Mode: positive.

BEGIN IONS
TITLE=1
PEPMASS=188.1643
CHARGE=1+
86.0601 55 C4H8NO+
87.0441 79 C4H7O2+
102.1277 27 C6H16N+ (C4H6O2 lost)
118.0649 8
144.0805 7
146.0600 33
156.0932 6
170.1539 10 C10H20NO+ (H2O lost)
171.1169 13
188.1644 100 precursor
END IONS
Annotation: Tentatively 4-(hexylamino)butanoic acid, CCCCCCNCCCC(=O)O (C10H21NO2, [M+H]+). Likely class: Carboxylic acids and derivatives. It comes off at 2.3 min.
Ranked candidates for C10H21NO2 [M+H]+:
4-(hexylamino)butanoic acid, CCCCCCNCCCC(=O)O, p=0.56
none of these, p=0.44

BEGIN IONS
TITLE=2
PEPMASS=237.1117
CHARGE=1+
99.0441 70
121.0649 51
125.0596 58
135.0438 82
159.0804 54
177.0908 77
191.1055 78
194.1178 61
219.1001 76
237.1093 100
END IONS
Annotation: Precursor loses CH2O2 to 191.1055, C2H4O2 to 177.0908. Fragments with one fitting formula: 125.0596 C7H9O2+, 121.0649 C8H9O+, 99.0441 C5H7O2+. Formula: undetermined. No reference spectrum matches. It comes off at 2.3 min.

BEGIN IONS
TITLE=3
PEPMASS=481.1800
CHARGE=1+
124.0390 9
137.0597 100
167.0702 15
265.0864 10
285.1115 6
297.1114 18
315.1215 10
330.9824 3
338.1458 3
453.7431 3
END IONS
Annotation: Fragments with one fitting formula: 124.0390 C6H6NO2+. Formula: undetermined. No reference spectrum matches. It comes off at 2.7 min.

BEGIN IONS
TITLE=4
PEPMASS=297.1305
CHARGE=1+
85.0287 3 C4H5O2+
99.0441 3 C5H7O2+
101.0596 4 C5H9O2+
141.0659 3
143.0701 3 C7H11O3+
155.0315 24 C5H8NaO4+
165.0889 11 C8H14NaO2+
279.1205 4 C13H20NaO5+ (H2O lost)
279.1706 4
297.1304 100 precursor
END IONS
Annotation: Best ion formula, uncertain: C13H22NaO6+. It comes off at 2.3 min.

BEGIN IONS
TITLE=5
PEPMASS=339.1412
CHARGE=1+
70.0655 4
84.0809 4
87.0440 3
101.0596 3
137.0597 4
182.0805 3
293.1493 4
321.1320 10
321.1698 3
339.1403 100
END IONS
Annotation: Precursor loses H2O to 321.1320. Fragments with one fitting formula: 101.0596 C5H9O2+, 87.0440 C4H7O2+, 84.0809 C5H10N+, 70.0655 C4H8N+. Formula: undetermined. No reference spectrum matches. It comes off at 2.5 min.

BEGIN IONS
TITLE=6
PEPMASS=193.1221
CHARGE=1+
91.0542 16 C7H7+
105.0698 26 C8H9+ (C4H8O2 lost)
133.0647 14 C9H9O+ (C3H8O lost)
133.1011 100 C10H13+ (C2H4O2 lost)
147.0440 18
147.1167 21 C11H15+ (CH2O2 lost)
161.0596 12
165.1273 12 C11H17O+ (CO lost)
175.1118 13 C12H15O+ (H2O lost)
193.1219 39 precursor
END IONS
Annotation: [M+H-H2O]+ of C12H18O3; probably Jasmonic acid, CCC=CCC1C(=O)CCC1CC(=O)O or a near isomer. It comes off at 2.5 min.
Ranked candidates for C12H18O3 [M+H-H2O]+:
Jasmonic acid, CCC=CCC1C(=O)CCC1CC(=O)O, p=0.22
none of these, p=0.78

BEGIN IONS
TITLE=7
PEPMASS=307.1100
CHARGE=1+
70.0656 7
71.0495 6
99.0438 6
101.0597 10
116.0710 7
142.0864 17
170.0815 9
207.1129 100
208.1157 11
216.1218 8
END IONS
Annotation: Fragments with one fitting formula: 170.0815 C8H12NO3+, 142.0864 C7H12NO2+, 116.0710 C5H10NO2+, 101.0597 C5H9O2+, 99.0438 C5H7O2+, 71.0495 C4H7O+, 70.0656 C4H8N+. Candidate ion formulas, none certain: C15H19N2O3S+, score 0.32. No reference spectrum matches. It comes off at 2.3 min.

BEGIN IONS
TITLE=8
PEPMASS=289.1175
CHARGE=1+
130.0651 15 C9H8N+
130.1227 11
146.0603 13 C9H8NO+
170.0964 70 C12H12N+
180.0804 25 C13H10N+
188.0704 25 C11H10NO2+
210.0914 17 C14H12NO+ (CH5NO3 lost)
216.1020 100 C13H14NO2+ (C2H3NO2 lost)
272.0915 50 C15H14NO4+ (NH3 lost)
289.1175 20 precursor
END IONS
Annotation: Tentatively O=C(O)CCC1NC(C(=O)O)Cc2c1[nH]c1ccccc21 (C15H16N2O4, [M+H]+). Likely class: Harmala alkaloids. It comes off at 2.3 min.
Ranked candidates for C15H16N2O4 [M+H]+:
O=C(O)CCC1NC(C(=O)O)Cc2c1[nH]c1ccccc21, p=0.57
O=C(O)CCC1(C(=O)O)NCCc2c1[nH]c1ccccc21, p=0.04
none of these, p=0.39

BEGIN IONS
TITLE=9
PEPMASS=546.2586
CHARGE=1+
86.0965 100 C5H12N+
146.0275 8 C5H8NO2S+
181.0614 14 C8H9N2O3+
199.0714 8 C8H11N2O4+
199.1808 14 C11H23N2O+
294.1447 8 C14H20N3O4+
302.0799 6 C11H16N3O5S+
312.1546 26 C14H22N3O5+
320.0919 11 C11H18N3O6S+
433.1749 12 C17H29N4O7S+
END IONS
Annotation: Best ion formula, uncertain: C23H40N5O8S+. It comes off at 2.9 min.

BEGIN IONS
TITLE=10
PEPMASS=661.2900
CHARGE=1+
59.0496 12 C3H7O+
85.0285 64 C4H5O2+
97.0284 100 C5H5O2+
101.0599 22 C5H9O2+
111.0438 9 C6H7O2+
113.0597 23 C6H9O2+
127.0391 11 C6H7O3+
143.0701 88 C7H11O3+
185.0807 35 C9H13O4+
203.0910 13 C9H15O5+
END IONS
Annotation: Ion C27H49O18+, likely [M+H]+ of C27H48O18; structure open. It comes off at 2.4 min.

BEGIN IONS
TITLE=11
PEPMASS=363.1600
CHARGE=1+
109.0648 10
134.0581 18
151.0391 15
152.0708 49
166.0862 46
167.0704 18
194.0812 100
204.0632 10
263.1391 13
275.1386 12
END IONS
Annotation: Fragments with one fitting formula: 167.0704 C9H11O3+, 152.0708 C8H10NO2+, 109.0648 C7H9O+. Formula: undetermined. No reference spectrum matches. It comes off at 2.9 min.

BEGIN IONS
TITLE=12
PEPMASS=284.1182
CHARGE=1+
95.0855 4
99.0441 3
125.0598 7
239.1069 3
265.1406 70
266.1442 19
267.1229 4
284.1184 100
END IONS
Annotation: Formula: undetermined. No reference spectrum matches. It comes off at 2.4 min.

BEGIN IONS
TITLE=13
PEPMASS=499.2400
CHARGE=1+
59.0496 16 C3H7O+
85.0284 50 C4H5O2+
97.0283 24 C5H5O2+
101.0596 24 C5H9O2+
111.0441 7 C6H7O2+
113.0596 22 C6H9O2+
143.0703 100 C7H11O3+
161.0808 14 C7H13O4+
167.0701 7 C9H11O3+
185.0808 25 C9H13O4+
END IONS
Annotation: Ion C21H39O13+, likely [M+H]+ of C21H38O13; structure open. It comes off at 2.3 min.

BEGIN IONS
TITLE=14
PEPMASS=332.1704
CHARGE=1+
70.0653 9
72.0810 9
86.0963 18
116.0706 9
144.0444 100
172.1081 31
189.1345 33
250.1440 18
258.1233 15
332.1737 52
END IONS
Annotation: Fragments with one fitting formula: 172.1081 C7H14N3O2+, 116.0706 C5H10NO2+, 86.0963 C5H12N+, 72.0810 C4H10N+, 70.0653 C4H8N+. Formula: undetermined. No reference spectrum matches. It comes off at 2.3 min.

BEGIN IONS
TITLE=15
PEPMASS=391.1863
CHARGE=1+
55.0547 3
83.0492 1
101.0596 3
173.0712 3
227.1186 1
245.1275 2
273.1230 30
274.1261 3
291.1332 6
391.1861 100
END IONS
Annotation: Fragments with one fitting formula: 101.0596 C5H9O2+, 55.0547 C4H7+. Candidate ion formulas, none certain: C20H27N2O6+, score 0.48. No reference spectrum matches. It comes off at 2.6 min.

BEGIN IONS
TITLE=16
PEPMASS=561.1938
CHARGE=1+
78.0009 2
185.0418 3 C6H10NaO5+
208.0182 2
244.7453 2
367.0479 2
395.9557 2
398.1341 7 C20H23NaO7+•
399.1417 26 C20H24NaO7+
561.1934 100 precursor
END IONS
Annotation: Tentatively olivil 4-O-glucopyranoside, COc1cc(CC2(O)COC(c3ccc(OC4OC(CO)C(O)C(O)C4O)c(OC)c3)C2CO)ccc1O or a related isomer (C26H34O12, [M+Na]+). It comes off at 2.5 min.

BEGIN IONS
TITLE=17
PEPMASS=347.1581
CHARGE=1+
121.0647 6 C8H9O+
137.0599 10 C8H9O2+
147.0437 6 C9H7O2+
148.0733 5 C7H11NNaO+
167.0700 8 C9H11O3+
175.0754 7 C11H11O2+
180.1020 6 C10H14NO2+
204.0634 23 C9H11NNaO3+
222.0738 22 C9H13NNaO4+
347.1572 100 precursor
END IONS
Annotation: Ion C16H24N2NaO5+, likely [M+Na]+ of C16H24N2O5; structure open. A better scan would help confirm this. It comes off at 2.9 min.

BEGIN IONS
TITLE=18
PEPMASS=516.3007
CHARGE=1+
69.0338 14 C4H5O+
83.0494 10 C5H7O+
87.0441 43 C4H7O2+
89.0597 100 C4H9O2+
99.0440 37 C5H7O2+
111.0441 24 C6H7O2+
133.0858 52 C6H13O3+
155.0698 16 C8H11O3+
177.1125 10 C8H17O4+
499.2749 16 C22H43O12+ (NH3 lost)
END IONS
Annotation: Best ion formula, uncertain: C22H46NO12+. It comes off at 2.7 min.
Ranked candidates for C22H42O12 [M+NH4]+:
OCCOCCOCCOCCOC1COC2C(OCCOCCOCCOCCO)COC12, p=0.28
O=C(CCCCC(=O)OCCOCCOCCOCCO)OCCOCCOCCOCCO, p=0.06
OCCOCCOCCOCCOCCOC1COC2C(OCCOCCOCCO)COC12 (in silico), p=0.03
none of these, p=0.63

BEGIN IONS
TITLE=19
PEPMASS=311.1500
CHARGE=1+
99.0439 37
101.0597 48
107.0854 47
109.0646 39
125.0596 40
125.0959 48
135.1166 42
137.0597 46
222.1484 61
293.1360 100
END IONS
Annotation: Fragments with one fitting formula: 135.1166 C10H15+, 125.0959 C8H13O+, 125.0596 C7H9O2+, 109.0646 C7H9O+, 107.0854 C8H11+, 101.0597 C5H9O2+, 99.0439 C5H7O2+. Formula: undetermined. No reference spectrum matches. It comes off at 2.9 min.

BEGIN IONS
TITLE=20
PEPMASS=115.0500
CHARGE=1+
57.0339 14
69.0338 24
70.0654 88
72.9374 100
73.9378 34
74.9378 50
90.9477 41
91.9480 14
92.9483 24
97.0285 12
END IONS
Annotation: Fragments with one fitting formula: 69.0338 C4H5O+, 57.0339 C3H5O+. Formula: undetermined. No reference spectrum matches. It comes off at 2.3 min.

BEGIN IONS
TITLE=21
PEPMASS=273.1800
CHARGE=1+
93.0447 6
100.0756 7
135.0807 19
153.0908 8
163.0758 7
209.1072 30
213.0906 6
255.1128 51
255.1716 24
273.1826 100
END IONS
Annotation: Fragments with one fitting formula: 100.0756 C5H10NO+. Formula: undetermined. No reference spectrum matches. It comes off at 2.4 min.

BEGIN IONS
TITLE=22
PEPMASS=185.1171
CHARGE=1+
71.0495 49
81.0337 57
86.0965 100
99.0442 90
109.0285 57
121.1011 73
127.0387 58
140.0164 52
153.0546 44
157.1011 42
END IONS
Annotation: Fragments with one fitting formula: 127.0387 C6H7O3+, 99.0442 C5H7O2+, 81.0337 C5H5O+, 71.0495 C4H7O+. Formula: undetermined. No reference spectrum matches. It comes off at 2.6 min.

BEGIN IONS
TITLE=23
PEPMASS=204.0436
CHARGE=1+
59.0496 14 C3H7O+
69.0338 17 C4H5O+
85.0286 13 C4H5O2+
87.0441 29 C4H7O2+
97.0284 92 C5H5O2+
99.0441 19 C5H7O2+
117.0547 26 C5H9O3+ (CHN3S lost)
119.0854 20
159.1169 39
204.0438 100 precursor
END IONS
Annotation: Ion C6H10N3O3S+, likely [M+H]+ of C6H9N3O3S; structure open. A better scan would help confirm this. It comes off at 2.4 min.

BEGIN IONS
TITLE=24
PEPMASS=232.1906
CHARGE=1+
55.0547 26 C4H7+
83.0856 100 C6H11+
84.0889 23
111.0804 42 C7H11O+
112.0757 15 C6H10NO+
157.0859 18
175.0965 46
176.0998 16
214.1801 15 C12H24NO2+ (H2O lost)
232.1907 38 precursor
END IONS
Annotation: Best ion formula, uncertain: C12H26NO3+. It comes off at 2.7 min.

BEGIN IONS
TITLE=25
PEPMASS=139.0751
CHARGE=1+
74.0967 53
81.0337 56 C5H5O+ (C3H6O lost)
93.0699 55 C7H9+ (CH2O2 lost)
97.0649 46 C6H9O+ (C2H2O lost)
99.0440 36 C5H7O2+ (C3H4 lost)
111.0441 44 C6H7O2+ (C2H4 lost)
111.0805 26 C7H11O+ (CO lost)
116.9656 38
125.0233 100
139.0753 100 precursor
END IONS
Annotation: Ion formula C8H11O2+; adduct and structure open. It comes off at 2.4 min.

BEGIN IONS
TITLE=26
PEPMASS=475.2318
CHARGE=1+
119.0852 53 C9H11+
171.1161 41 C13H15+
183.1166 47 C14H15+
221.1327 55 C17H17+
323.1999 99 C22H27O2+
341.2119 42 C22H29O3+
351.1951 98 C23H27O3+
369.2065 100 C23H29O4+
387.2172 65 C23H31O5+ (C3H4O3 lost)
475.2341 56 precursor
END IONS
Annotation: Ion C26H35O8+, likely [M+H]+ of C26H34O8; structure open. It comes off at 2.8 min.

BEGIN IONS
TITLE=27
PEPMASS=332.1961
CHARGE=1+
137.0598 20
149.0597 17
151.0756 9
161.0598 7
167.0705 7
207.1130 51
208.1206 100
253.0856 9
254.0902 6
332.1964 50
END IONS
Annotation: Candidate ion formulas, none certain: C18H26N3O3+, score 0.67. The first would be C18H25N3O3 as [M+H]+. Assuming C18H26N3O3+: assigned ions: 207.1130 C11H15N2O2+, 167.0705 C9H11O3+, 161.0598 C10H9O2+, 151.0756 C9H11O2+, 149.0597 C9H9O2+, 137.0598 C8H9O2+. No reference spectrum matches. It comes off at 2.9 min.

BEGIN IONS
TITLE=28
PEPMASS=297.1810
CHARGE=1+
93.0698 1 C7H9+
101.0597 1 C5H9O2+
123.0439 6 C7H7O2+
141.0659 13 C6H9N2O2+
143.0704 1
149.0600 1 C9H9O2+
197.1293 1 C10H17N2O2+
279.1205 2
279.1690 3
297.1803 100 precursor
END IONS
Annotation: Best ion formula, uncertain: C15H25N2O4+. This spectrum alone may not be enough to confirm it. It comes off at 2.4 min.

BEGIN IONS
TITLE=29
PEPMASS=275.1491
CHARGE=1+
57.0339 10 C3H5O+
67.0545 37 C5H7+
109.1012 98 C8H13+
119.0853 17 C9H11+
126.0550 14
137.0961 10 C9H13O+
155.1066 34 C9H15O2+
173.1172 100 C9H17O3+
189.1273 79
275.1476 30 precursor
END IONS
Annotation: Best ion formula, uncertain: C13H23O6+. A better scan would help confirm this. It comes off at 2.8 min.

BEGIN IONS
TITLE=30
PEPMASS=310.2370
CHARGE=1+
99.0440 2 C5H7O2+
125.0595 2 C7H9O2+
125.0959 3 C8H13O+
181.0490 3
222.1485 3 C13H20NO2+ (C5H12O lost)
249.1460 3
251.1254 2
279.0652 4
293.1365 6
310.2371 100 precursor
END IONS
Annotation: Best ion formula, uncertain: C18H32NO3+. It comes off at 2.8 min.

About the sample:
Organism or sample type: Homo sapiens
MS platform: Q Exactive
Run details: method: C18 reverse phase, positive mode, Q Exactive; time: visit 2; material: stool; extract: ethanol-water (9:1); treatment: sleep restriction/sleep loss
Data set: ONR Primary - Stool
Keywords: metabolomics, GNPS, Humans, Sleep
